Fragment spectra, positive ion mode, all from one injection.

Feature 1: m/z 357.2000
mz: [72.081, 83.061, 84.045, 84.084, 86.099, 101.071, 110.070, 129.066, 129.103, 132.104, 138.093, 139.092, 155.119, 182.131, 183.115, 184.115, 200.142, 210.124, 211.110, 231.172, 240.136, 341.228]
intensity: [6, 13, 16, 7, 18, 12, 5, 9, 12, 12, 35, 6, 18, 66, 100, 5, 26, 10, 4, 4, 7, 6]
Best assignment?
Low-mass fragments fit 101.071 C4H9N2O+, 84.045 C4H6NO+, 83.061 C4H7N2+, 72.081 C4H10N+. Commonly read as 84.045 (glutamate or glutamine fragment), though other structures fit. Eluted at 139 s.

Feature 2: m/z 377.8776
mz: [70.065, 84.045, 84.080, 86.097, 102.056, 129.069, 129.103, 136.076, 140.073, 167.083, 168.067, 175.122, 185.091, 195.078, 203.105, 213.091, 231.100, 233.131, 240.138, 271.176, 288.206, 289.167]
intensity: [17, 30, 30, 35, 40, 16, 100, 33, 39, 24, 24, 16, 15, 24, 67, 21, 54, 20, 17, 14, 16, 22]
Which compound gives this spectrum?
Low-mass fragments fit 102.056 C4H8NO2+, 86.097 C5H12N+, 84.080 C5H10N+, 84.045 C4H6NO+, 70.065 C4H8N+. Commonly read as 86.097 (leucine or isoleucine immonium), 84.080 (lysine or pipecolate immonium), 84.045 (glutamate or glutamine fragment), though other structures fit. Eluted at 141 s.

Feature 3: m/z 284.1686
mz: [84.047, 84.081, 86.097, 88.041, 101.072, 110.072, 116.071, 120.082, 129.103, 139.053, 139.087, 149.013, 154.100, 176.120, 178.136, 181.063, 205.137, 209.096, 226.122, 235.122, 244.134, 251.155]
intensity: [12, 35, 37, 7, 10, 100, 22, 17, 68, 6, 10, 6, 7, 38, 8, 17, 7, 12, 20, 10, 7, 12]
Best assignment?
Low-mass fragments fit 116.071 C5H10NO2+, 101.072 C4H9N2O+, 86.097 C5H12N+, 84.081 C5H10N+. Commonly read as 86.097 (leucine or isoleucine immonium), 84.081 (lysine or pipecolate immonium), though other structures fit. Eluted at 141 s.

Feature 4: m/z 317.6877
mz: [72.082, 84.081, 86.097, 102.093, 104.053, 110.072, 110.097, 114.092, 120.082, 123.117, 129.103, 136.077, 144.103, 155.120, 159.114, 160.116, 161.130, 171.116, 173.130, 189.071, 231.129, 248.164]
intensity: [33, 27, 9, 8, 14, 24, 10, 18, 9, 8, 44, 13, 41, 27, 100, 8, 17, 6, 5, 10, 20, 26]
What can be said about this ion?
Low-mass fragments fit 110.097 C7H12N+, 86.097 C5H12N+, 84.081 C5H10N+, 72.082 C4H10N+. Commonly read as 84.081 (lysine or pipecolate immonium), though other structures fit. Eluted at 145 s.

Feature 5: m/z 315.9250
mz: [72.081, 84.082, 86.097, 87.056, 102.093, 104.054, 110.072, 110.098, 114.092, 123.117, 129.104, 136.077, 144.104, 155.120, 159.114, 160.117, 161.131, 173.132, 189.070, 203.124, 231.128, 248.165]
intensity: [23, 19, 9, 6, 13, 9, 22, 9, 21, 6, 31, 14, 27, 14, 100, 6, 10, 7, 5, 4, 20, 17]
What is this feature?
Low-mass fragments fit 114.092 C6H12NO+, 87.056 C3H7N2O+, 86.097 C5H12N+, 84.082 C5H10N+, 72.081 C4H10N+. Commonly read as 84.082 (lysine or pipecolate immonium), though other structures fit. Eluted at 146 s.

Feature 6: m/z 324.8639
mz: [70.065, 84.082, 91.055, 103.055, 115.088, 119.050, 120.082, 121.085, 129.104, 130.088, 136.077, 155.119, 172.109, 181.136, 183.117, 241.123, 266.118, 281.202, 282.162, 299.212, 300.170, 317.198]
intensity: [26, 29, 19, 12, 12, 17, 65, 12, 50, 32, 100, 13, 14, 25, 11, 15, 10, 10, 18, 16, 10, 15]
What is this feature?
Low-mass fragments fit 84.082 C5H10N+, 70.065 C4H8N+. Commonly read as 84.082 (lysine or pipecolate immonium), 70.065 (proline immonium), though other structures fit. Eluted at 146 s.

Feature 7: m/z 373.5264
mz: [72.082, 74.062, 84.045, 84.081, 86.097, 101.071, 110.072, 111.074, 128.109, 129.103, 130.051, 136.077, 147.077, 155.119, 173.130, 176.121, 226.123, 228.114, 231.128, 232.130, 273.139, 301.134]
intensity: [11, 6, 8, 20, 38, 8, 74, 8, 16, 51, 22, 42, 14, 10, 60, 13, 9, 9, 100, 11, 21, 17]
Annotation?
Low-mass fragments fit 101.071 C4H9N2O+, 86.097 C5H12N+, 84.081 C5H10N+, 84.045 C4H6NO+, 72.082 C4H10N+. Commonly read as 86.097 (leucine or isoleucine immonium), 84.081 (lysine or pipecolate immonium), though other structures fit. Eluted at 147 s.

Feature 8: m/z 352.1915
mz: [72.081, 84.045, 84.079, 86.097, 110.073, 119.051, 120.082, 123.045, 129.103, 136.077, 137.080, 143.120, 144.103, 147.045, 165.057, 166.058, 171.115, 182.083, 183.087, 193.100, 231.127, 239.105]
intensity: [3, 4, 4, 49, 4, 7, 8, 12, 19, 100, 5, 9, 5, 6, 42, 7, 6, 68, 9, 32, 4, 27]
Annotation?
Low-mass fragments fit 86.097 C5H12N+. Commonly read as 86.097 (leucine or isoleucine immonium), though other structures fit. Eluted at 149 s.

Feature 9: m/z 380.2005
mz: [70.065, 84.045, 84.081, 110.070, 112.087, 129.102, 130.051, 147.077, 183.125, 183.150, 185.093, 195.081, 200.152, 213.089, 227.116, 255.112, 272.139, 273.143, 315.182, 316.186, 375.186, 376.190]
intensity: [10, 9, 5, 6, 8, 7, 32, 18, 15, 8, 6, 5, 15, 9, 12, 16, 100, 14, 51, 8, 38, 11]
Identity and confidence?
Low-mass fragments fit 84.045 C4H6NO+, 70.065 C4H8N+. Eluted at 150 s.

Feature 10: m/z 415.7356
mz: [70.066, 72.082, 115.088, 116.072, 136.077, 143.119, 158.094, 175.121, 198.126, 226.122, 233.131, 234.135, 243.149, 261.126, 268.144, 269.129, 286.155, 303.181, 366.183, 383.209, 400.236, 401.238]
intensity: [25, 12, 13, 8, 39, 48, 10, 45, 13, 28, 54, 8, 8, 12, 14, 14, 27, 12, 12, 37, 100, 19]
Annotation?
Low-mass fragments fit 72.082 C4H10N+, 70.066 C4H8N+. Commonly read as 70.066 (proline immonium), though other structures fit. Eluted at 150 s.

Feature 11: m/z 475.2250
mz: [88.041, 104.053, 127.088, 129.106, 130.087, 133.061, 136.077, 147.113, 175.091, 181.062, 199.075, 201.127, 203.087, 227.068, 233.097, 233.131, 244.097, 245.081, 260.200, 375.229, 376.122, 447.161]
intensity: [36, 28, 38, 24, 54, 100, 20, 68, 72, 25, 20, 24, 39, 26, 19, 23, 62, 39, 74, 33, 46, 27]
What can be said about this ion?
Best ion formula, uncertain: C20H35N4O7S+. This scan alone may not settle the call. Estimated probability 0.53. Eluted at 152 s.
Possible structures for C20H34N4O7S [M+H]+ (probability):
- CSCCC(NC(=O)C(NC(=O)C(CCC(=O)O)NC(=O)C1CCCN1)C(C)C)C(=O)O (in silico) (0.10)
- other (0.90)
Peak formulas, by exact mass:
- 104.053: C4H10NS+
- 130.087: C6H12NO2+
- 133.061: C4H9N2O3+
- 136.077: C5H14NOS+
- 147.113: C6H15N2O2+
- 201.127: C14H17O+
- 203.087: C13H15S+
- 233.097: C14H17OS+
- 375.229: C18H35N2O4S+ (loss of C2N2O3)

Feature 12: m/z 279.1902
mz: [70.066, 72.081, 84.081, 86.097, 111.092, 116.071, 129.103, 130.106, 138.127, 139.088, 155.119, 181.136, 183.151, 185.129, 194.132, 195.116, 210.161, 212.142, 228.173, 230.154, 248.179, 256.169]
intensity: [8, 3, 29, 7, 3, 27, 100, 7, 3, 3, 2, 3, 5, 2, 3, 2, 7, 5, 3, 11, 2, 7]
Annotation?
Low-mass fragments fit 116.071 C5H10NO2+, 86.097 C5H12N+, 84.081 C5H10N+, 70.066 C4H8N+. Commonly read as 84.081 (lysine or pipecolate immonium), though other structures fit. Eluted at 154 s.

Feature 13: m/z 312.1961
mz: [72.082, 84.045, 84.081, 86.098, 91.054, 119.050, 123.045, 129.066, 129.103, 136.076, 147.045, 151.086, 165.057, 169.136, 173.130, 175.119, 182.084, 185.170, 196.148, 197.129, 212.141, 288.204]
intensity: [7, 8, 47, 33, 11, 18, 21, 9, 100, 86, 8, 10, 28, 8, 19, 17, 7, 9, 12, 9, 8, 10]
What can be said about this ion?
Low-mass fragments fit 91.054 C7H7+, 86.098 C5H12N+, 84.081 C5H10N+, 84.045 C4H6NO+, 72.082 C4H10N+. Commonly read as 86.098 (leucine or isoleucine immonium), 84.081 (lysine or pipecolate immonium), though other structures fit. Eluted at 156 s.

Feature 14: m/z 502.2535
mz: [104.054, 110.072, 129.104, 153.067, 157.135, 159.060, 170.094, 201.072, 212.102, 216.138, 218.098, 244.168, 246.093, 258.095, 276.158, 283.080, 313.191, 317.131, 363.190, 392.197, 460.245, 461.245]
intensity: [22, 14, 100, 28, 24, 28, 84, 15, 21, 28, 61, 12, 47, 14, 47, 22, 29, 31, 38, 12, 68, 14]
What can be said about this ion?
Neutral losses: C2H2O to 460.245. Eluted at 157 s.

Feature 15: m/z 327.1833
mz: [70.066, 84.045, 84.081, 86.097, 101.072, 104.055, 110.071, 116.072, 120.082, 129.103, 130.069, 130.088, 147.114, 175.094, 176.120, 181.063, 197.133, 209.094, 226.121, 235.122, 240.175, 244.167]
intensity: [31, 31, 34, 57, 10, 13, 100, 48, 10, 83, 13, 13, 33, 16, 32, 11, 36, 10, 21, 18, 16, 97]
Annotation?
Low-mass fragments fit 86.097 C5H12N+, 84.081 C5H10N+, 84.045 C4H6NO+, 70.066 C4H8N+. Commonly read as 86.097 (leucine or isoleucine immonium), 84.081 (lysine or pipecolate immonium), 84.045 (glutamate or glutamine fragment), though other structures fit. Eluted at 158 s.

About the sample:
Sample origin: Mus musculus
Mass spectrometer: impact
Sample: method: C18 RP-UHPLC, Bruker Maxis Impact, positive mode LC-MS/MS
Keywords: GNPS, Metabolomics, mus musculus
Repository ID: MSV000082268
